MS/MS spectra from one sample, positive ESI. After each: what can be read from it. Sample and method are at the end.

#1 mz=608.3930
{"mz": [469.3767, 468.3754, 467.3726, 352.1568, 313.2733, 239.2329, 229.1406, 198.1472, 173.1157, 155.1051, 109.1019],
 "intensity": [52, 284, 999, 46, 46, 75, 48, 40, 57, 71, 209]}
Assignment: Precursor loses C2H8NO4P to 467.3726. Low-mass fragments fit 109.1019 C8H13+. Eluted at 8.0 min.

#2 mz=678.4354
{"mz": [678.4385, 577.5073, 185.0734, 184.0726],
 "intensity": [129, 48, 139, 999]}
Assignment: Ion formula probably C34H65NO10P+. Eluted at 7.5 min.
Fragment ions: 678.4385 = C34H65NO10P+ precursor; 184.0726 = C5H15NO4P+

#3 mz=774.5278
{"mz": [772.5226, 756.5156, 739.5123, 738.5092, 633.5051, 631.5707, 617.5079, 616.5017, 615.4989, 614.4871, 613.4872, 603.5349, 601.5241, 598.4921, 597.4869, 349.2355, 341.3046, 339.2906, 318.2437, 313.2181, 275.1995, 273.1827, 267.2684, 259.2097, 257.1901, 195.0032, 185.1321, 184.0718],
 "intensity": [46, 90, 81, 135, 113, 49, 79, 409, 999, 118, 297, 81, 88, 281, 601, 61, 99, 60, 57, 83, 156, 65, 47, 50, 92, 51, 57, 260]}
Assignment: Ion formula probably C41H77NO10P+. Eluted at 8.8 min.
Fragment ions: 756.5156 = C41H75NO9P+ loss of H2O; 738.5092 = C41H73NO8P+ loss of 2 H2O; 633.5051 = C39H69O6+; 615.4989 = C39H67O5+; 614.4871 = C35H69NO5P+; 603.5349 = C39H71O4+; 349.2355 = C21H33O4+; 341.3046 = C21H41O3+; 339.2906 = C21H39O3+; 318.2437 = C20H32NO2+; 275.1995 = C18H27O2+; 267.2684 = C18H35O+; 257.1901 = C18H25O+; 185.1321 = C14H17+; 184.0718 = C9H12O4+•

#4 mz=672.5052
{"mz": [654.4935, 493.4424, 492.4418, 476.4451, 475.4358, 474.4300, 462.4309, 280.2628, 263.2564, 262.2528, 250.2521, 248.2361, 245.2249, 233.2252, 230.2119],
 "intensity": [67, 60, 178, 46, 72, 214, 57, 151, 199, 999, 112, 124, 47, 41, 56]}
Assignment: Likely the lipid HexCer 31:2;O3 (C37H69NO9, [M+H]+). Eluted at 9.2 min.
Fragment ions: 654.4935 = C37H68NO8+ loss of H2O; 492.4418 = C31H58NO3+; 476.4451 = C31H58NO2+; 474.4300 = C31H56NO2+; 462.4309 = C30H56NO2+; 280.2628 = C18H34NO+; 262.2528 = C18H32N+; 250.2521 = C17H32N+; 248.2361 = C17H30N+; 245.2249 = C18H29+; 233.2252 = C17H29+; 230.2119 = C13H28NO2+

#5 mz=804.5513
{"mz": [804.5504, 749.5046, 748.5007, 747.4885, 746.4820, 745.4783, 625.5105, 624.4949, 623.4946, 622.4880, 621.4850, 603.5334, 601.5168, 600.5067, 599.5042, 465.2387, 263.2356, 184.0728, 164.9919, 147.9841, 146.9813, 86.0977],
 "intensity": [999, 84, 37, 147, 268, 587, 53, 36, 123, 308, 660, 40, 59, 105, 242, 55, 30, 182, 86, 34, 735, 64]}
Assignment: C44H80NNaO8P+; most likely C44H80NO8P as [M+Na]+. No structure assigned. Eluted at 9.0 min.
Fragment ions: 804.5504 = C44H80NNaO8P+ precursor; 749.5046 = C41H75NaO8P+ loss of C3H5N; 747.4885 = C41H73NaO8P+ loss of C3H7N; 745.4783 = C41H71NaO8P+ loss of C3H9N; 599.5042 = C39H67O4+; 164.9919 = C2H7NaO5P+; 146.9813 = C2H5NaO4P+

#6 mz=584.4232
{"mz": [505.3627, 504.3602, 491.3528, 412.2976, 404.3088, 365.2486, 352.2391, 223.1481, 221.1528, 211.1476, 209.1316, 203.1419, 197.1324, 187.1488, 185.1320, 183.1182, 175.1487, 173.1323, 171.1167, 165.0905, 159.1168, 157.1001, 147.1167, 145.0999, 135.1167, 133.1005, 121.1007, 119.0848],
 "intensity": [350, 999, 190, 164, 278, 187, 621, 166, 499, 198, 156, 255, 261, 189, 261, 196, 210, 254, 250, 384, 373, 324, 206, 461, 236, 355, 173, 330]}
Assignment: Low-mass fragments fit 173.1323 C13H17+, 171.1167 C13H15+, 159.1168 C12H15+, 157.1001 C12H13+, 147.1167 C11H15+, 135.1167 C10H15+, 133.1005 C10H13+, 121.1007 C9H13+, 119.0848 C9H11+. Eluted at 9.5 min.

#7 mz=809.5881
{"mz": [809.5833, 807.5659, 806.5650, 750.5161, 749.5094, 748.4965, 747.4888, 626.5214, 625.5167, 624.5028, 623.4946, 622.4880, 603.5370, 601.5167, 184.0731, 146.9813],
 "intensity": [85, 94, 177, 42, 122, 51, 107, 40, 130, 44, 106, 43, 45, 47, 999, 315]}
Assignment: Ion formula probably C44H84NNaO8P+. What was isolated is the M+1 isotope of that ion. Eluted at 9.1 min.

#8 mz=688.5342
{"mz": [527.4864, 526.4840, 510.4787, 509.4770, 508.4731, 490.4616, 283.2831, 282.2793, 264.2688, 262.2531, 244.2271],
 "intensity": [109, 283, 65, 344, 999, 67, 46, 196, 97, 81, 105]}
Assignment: Tentatively the lipid HexCer 32:1;O3 (C38H73NO9, [M+H]+). Eluted at 9.6 min.
Fragment ions: 526.4840 = C32H64NO4+; 508.4731 = C32H62NO3+; 490.4616 = C32H60NO2+; 282.2793 = C18H36NO+; 264.2688 = C18H34N+; 262.2531 = C18H32N+; 244.2271 = C14H30NO2+

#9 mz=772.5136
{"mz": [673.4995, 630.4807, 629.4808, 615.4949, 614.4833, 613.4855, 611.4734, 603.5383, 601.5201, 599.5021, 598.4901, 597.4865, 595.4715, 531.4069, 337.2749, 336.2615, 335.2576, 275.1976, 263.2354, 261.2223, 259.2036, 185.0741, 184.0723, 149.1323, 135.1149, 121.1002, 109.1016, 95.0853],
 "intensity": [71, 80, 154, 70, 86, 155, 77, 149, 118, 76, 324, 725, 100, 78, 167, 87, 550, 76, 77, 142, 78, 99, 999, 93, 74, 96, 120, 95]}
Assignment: Ion formula probably C41H75NO10P+. Eluted at 9.2 min.
Fragment ions: 673.4995 = C41H69O7+ loss of H6NO3P; 630.4807 = C35H69NO6P+; 615.4949 = C39H67O5+; 613.4855 = C39H65O5+; 601.5201 = C39H69O4+; 599.5021 = C39H67O4+; 531.4069 = C33H55O5+; 337.2749 = C21H37O3+; 335.2576 = C21H35O3+; 263.2354 = C18H31O+; 261.2223 = C18H29O+; 259.2036 = C18H27O+; 184.0723 = C5H15NO4P+; 149.1323 = C11H17+; 121.1002 = C9H13+; 109.1016 = C8H13+; 95.0853 = C7H11+

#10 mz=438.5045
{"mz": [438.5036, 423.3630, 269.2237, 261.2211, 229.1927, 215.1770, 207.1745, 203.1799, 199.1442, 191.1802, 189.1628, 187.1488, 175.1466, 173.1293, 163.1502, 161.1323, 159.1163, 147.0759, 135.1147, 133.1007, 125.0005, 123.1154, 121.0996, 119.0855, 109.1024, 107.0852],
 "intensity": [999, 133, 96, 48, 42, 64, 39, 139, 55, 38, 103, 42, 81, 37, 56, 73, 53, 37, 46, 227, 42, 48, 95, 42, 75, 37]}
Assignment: Low-mass fragments fit 161.1323 C12H17+, 159.1163 C12H15+, 147.0759 C5H11N2O3+, 133.1007 C10H13+, 119.0855 C9H11+, 107.0852 C8H11+. Eluted at 8.5 min.

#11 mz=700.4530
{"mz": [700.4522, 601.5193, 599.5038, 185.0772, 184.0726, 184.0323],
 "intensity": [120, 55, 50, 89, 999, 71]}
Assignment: Ion formula probably C37H67NO9P+. This scan alone may not settle the call. Eluted at 8.0 min.
Fragment ions: 700.4522 = C37H67NO9P+ precursor; 184.0726 = C5H15NO4P+

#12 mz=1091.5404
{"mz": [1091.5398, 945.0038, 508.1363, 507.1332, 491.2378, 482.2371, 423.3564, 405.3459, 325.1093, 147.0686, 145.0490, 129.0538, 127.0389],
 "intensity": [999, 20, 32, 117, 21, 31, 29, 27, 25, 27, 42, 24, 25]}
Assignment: [M+Na]+ of C54H84O21; a weak lead is Soyasaponin bg, CC1=C(O)C(=O)CC(OC2CC(C)(C)CC3C4=CCC5C6(C)CCC(OC7OC(C(=O)O)C(O)C(O)C7OC7OC(CO)C(O)C(O)C7OC7OC(C)C(O)C(O)C7O)C(C)(CO)C6CCC5(C)C4(C)CCC23C)O1 or something close to it. This ion alone may not settle the call. Eluted at 6.1 min.
Fragment ions: 1091.5398 = C54H84NaO21+ precursor; 423.3564 = C28H48NaO+; 325.1093 = C10H22NaO10+; 145.0490 = C6H9O4+; 129.0538 = C6H9O3+; 127.0389 = C6H7O3+

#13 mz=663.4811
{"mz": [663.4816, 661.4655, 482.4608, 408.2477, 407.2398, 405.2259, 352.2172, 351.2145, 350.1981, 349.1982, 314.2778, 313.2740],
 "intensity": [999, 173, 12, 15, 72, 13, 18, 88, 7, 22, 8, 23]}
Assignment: C37H68NaO8+; most likely C37H68O8 as [M+Na]+. No structure assigned. Eluted at 9.4 min.
Fragment ions: 663.4816 = C37H68NaO8+ precursor; 407.2398 = C21H36NaO6+; 405.2259 = C21H34NaO6+; 313.2740 = C19H37O3+

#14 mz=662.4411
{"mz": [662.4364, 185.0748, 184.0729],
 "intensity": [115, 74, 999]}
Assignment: Likely the lipid PS O-28:2 (C34H64NO9P, [M+H]+). Eluted at 8.1 min.
Fragment ions: 662.4364 = C34H65NO9P+ precursor; 184.0729 = C5H15NO4P+

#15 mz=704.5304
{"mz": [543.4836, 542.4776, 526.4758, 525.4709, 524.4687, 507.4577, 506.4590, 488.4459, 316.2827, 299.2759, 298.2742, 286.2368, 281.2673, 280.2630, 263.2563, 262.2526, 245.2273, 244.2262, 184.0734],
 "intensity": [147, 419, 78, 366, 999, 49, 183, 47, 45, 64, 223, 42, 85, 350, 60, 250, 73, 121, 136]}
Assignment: Tentatively the lipid HexCer 32:1;O4 (C38H73NO10, [M+H]+). Eluted at 9.1 min.
Fragment ions: 542.4776 = C32H64NO5+; 524.4687 = C32H62NO4+; 507.4577 = C36H59O+; 506.4590 = C32H60NO3+; 316.2827 = C18H38NO3+; 298.2742 = C18H36NO2+; 286.2368 = C16H32NO3+; 280.2630 = C18H34NO+; 262.2526 = C18H32N+; 245.2273 = C18H29+; 244.2262 = C14H30NO2+; 184.0734 = C9H12O4+•

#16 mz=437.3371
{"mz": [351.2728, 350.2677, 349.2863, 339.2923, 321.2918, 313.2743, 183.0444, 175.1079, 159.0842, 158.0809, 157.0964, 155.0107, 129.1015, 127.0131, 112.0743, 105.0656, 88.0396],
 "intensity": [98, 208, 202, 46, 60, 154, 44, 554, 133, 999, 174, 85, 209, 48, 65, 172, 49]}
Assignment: Tentatively the lipid FA 18:2 amide of theanine (C25H44N2O4, [M+H]+). Eluted at 7.9 min.
Fragment ions: 350.2677 = C21H36NO3+ loss of C4H9NO; 349.2863 = C21H37N2O2+ loss of C4H8O2; 313.2743 = C19H37O3+; 183.0444 = C12H7O2+; 175.1079 = C7H15N2O3+; 158.0809 = C7H12NO3+; 157.0964 = C7H13N2O2+; 129.1015 = C6H13N2O+; 127.0131 = C4H3N2O3+; 105.0656 = C3H9N2O2+; 88.0396 = C3H6NO2+

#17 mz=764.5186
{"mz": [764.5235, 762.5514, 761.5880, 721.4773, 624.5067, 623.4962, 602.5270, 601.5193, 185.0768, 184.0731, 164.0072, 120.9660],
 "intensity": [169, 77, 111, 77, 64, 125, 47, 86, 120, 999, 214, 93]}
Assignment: Ion formula probably C41H76NNaO8P+. Eluted at 9.1 min.
Fragment ions: 764.5235 = C41H76NNaO8P+ precursor; 721.4773 = C39H71NaO8P+ loss of C2H5N; 623.4962 = C39H68NaO4+; 164.0072 = C2H8NNaO4P+

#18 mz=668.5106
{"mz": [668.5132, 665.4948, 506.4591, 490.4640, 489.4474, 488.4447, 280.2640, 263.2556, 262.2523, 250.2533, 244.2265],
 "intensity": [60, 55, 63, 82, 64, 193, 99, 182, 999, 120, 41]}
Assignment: Tentatively the lipid HexCer 32:3;O2 (C38H69NO8, [M+H]+). Eluted at 9.5 min.
Fragment ions: 668.5132 = C38H70NO8+ precursor; 506.4591 = C32H60NO3+; 490.4640 = C32H60NO2+; 488.4447 = C32H58NO2+; 280.2640 = C18H34NO+; 262.2523 = C18H32N+; 250.2533 = C17H32N+; 244.2265 = C14H30NO2+

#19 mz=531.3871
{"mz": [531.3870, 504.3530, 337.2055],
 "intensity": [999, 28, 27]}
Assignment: The ion is C27H56NaO8+. This ion alone may not settle the call. Eluted at 8.2 min.

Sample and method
Source given for the study: food metagenome
Acquired on: maXis
Preparation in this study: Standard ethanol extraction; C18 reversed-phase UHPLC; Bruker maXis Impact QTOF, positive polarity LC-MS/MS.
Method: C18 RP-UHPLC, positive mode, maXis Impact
Material: black lentil
Extract: ethanol
Project: GFOP - Food - Plate11 grain nut
Repository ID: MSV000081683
